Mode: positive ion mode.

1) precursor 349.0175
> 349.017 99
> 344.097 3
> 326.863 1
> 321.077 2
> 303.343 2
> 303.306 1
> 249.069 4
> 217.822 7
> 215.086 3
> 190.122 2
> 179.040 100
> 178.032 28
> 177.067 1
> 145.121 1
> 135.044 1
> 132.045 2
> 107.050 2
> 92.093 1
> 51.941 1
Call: Formula candidates: C14H15ClKN2O2S+, score 0.14. Observed at 2.1 min.

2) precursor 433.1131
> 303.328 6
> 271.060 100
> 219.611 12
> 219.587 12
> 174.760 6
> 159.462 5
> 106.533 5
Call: Best ion formula, uncertain: C21H21O10+. This scan alone may not settle the call. Observed at 2.1 min.
Peak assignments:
- m/z 271.060 C15H11O5+

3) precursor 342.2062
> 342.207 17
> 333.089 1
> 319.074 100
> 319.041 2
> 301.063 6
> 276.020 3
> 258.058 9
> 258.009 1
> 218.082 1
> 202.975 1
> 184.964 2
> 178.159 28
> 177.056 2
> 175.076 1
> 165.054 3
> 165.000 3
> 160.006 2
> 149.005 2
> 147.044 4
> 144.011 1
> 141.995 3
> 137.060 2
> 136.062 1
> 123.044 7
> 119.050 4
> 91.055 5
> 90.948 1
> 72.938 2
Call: Best ion formula, uncertain: C21H28NO3+. Some main peaks are unassigned, so the spectrum may be mixed. Observed at 2.2 min.

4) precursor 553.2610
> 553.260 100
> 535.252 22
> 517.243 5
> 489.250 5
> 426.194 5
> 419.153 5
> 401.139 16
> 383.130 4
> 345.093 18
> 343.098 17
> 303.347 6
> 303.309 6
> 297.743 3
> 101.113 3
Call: Precursor loses H2O to 535.252, 2 H2O to 517.243. Observed at 2.2 min.

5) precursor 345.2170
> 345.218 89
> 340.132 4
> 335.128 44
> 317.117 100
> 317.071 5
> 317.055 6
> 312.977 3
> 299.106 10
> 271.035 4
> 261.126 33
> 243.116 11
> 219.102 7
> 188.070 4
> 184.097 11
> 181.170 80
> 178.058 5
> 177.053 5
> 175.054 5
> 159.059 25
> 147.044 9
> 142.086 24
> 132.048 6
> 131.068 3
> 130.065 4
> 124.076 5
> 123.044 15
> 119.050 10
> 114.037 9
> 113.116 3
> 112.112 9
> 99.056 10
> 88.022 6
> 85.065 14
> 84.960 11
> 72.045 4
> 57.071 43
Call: Low-mass fragments fit 142.086 C7H12NO2+, 123.044 C7H7O2+, 112.112 C7H14N+, 99.056 C4H7N2O+, 85.065 C5H9O+. Observed at 2.3 min.

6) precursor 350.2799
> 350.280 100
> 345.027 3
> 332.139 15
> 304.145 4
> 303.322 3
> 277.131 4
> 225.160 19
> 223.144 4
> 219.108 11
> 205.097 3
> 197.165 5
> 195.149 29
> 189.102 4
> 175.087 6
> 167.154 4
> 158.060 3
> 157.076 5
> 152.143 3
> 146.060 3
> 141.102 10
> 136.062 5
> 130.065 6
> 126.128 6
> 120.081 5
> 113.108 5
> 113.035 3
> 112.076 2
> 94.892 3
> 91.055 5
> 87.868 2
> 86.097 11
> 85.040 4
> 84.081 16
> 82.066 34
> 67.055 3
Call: Low-mass fragments fit 167.154 C10H19N2+, 146.060 C9H8NO+, 136.062 C5H6N5+, 130.065 C9H8N+, 126.128 C8H16N+, 120.081 C8H10N+, 113.108 C6H13N2+, 113.035 C4H5N2O2+, 112.076 C6H10NO+, 91.055 C7H7+, 86.097 C5H12N+, 85.040 C3H5N2O+, 84.081 C5H10N+, 82.066 C5H8N+, 67.055 C5H7+. Possible markers: 130.065 (indole methylene), 86.097 (leucine or isoleucine immonium), 84.081 (lysine or pipecolate immonium). Observed at 2.3 min.

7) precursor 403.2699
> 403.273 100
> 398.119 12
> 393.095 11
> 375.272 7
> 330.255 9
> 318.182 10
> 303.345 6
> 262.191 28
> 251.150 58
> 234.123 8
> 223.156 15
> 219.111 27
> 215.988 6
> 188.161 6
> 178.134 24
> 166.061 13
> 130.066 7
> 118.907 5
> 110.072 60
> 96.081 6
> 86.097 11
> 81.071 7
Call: Best ion formula, uncertain: C22H35N4O3+. Observed at 2.4 min.
Peak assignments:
- m/z 403.273 C22H35N4O3+ precursor
- m/z 330.255 C20H32N3O+ (C2H3NO2 lost)
- m/z 318.182 C17H24N3O3+ (C5H11N lost)
- m/z 262.191 C15H24N3O+
- m/z 251.150 C12H19N4O2+
- m/z 223.156 C11H19N4O+
- m/z 178.134 C10H16N3+
- m/z 166.061 C7H8N3O2+
- m/z 130.066 C9H8N+
- m/z 110.072 C5H8N3+
- m/z 96.081 C6H10N+
- m/z 86.097 C5H12N+
- m/z 81.071 C6H9+

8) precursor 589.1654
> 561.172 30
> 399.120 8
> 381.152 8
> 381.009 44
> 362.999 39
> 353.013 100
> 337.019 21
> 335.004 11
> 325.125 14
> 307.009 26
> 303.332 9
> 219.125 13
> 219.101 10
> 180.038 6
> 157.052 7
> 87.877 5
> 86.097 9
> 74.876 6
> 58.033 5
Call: Precursor loses CO to 561.172. Low-mass fragments fit 86.097 C5H12N+. Observed at 2.4 min.

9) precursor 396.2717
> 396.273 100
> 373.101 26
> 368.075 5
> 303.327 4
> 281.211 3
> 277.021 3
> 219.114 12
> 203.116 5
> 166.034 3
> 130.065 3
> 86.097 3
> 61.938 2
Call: Low-mass fragments fit 130.065 C9H8N+, 86.097 C5H12N+. Observed at 2.4 min.

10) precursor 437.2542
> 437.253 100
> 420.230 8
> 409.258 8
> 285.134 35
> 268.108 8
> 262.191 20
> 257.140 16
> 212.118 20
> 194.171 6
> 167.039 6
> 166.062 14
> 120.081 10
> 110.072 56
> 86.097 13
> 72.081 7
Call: Low-mass fragments fit 120.081 C8H10N+, 110.072 C5H8N3+, 86.097 C5H12N+. Possible markers: 120.081 (phenylalanine immonium), 110.072 (histidine immonium), 86.097 (leucine or isoleucine immonium). Observed at 2.6 min.

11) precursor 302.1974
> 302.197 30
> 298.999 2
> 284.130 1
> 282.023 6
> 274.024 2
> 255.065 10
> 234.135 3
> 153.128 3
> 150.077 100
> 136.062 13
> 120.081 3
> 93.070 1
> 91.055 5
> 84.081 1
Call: Ion C16H24N5O+, likely [M+H]+ of C16H23N5O; structure open. Observed at 2.6 min.
Peak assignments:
- m/z 302.197 C16H24N5O+ precursor
- m/z 150.077 C6H8N5+
- m/z 136.062 C5H6N5+
- m/z 91.055 C7H7+

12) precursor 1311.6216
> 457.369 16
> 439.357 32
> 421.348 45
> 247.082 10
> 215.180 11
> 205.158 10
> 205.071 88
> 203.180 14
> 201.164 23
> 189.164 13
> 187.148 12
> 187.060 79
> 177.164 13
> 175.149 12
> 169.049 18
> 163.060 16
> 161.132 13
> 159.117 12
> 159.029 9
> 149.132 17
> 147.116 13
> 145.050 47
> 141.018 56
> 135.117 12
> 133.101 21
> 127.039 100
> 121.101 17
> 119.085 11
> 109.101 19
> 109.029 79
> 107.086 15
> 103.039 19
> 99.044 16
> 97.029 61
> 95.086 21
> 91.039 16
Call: Ion C61H99O30+, likely [M+H]+ of C61H98O30; structure open. Observed at 2.7 min.
Peak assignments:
- m/z 457.369 C30H49O3+
- m/z 439.357 C30H47O2+
- m/z 421.348 C30H45O+
- m/z 247.082 C10H15O7+
- m/z 215.180 C16H23+
- m/z 205.071 C8H13O6+
- m/z 203.180 C15H23+
- m/z 201.164 C15H21+
- m/z 189.164 C14H21+
- m/z 187.148 C14H19+
- m/z 187.060 C8H11O5+
- m/z 177.164 C13H21+
- m/z 175.149 C13H19+
- m/z 169.049 C8H9O4+
- m/z 163.060 C6H11O5+
- m/z 161.132 C12H17+
- m/z 159.117 C12H15+
- m/z 159.029 C6H7O5+
- m/z 149.132 C11H17+
- m/z 145.050 C6H9O4+
- m/z 141.018 C6H5O4+
- m/z 135.117 C10H15+
- m/z 133.101 C10H13+
- m/z 127.039 C6H7O3+
- m/z 121.101 C9H13+
- m/z 119.085 C9H11+
- m/z 109.101 C8H13+
- m/z 109.029 C6H5O2+
- m/z 107.086 C8H11+
- m/z 103.039 C4H7O3+
- m/z 99.044 C5H7O2+
- m/z 97.029 C5H5O2+
- m/z 95.086 C7H11+
- m/z 91.039 C3H7O3+

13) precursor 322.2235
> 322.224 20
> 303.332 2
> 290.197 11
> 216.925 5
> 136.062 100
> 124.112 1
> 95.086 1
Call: Precursor loses CH4O to 290.197. Low-mass fragments fit 136.062 C5H6N5+. Possible markers: 136.062 (protonated adenine). Formula candidates: C16H28N5O2+, score 0.30. Observed at 2.8 min.

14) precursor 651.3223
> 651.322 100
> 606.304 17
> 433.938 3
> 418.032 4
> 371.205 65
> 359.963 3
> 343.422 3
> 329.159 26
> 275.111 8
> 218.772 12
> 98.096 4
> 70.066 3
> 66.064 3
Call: Precursor loses CH3NO to 606.304. Low-mass fragments fit 98.096 C6H12N+. Observed at 2.8 min.

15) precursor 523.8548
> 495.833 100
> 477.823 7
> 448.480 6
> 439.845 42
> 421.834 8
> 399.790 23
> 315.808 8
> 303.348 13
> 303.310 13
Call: Reads as inorganic or metal-containing ion. Observed at 3.0 min.

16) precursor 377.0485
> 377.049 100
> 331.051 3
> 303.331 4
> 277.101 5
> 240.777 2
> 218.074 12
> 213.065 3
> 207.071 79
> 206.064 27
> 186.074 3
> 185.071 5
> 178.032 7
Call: Formula candidates: C15H19Cl2N2O3S+, score 0.10. Observed at 3.1 min.

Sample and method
Sample origin: Staphylococcus
MS platform: Q Exactive HF
Preparation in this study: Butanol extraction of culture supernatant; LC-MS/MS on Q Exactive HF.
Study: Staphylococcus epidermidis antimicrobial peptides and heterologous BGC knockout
